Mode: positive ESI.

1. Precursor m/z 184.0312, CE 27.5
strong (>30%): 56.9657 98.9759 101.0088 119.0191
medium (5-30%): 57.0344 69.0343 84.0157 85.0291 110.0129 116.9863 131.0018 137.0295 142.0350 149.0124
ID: No annotation.

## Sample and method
Study organism: Amorpha fruticosa
MS platform: Q Exactive
Title: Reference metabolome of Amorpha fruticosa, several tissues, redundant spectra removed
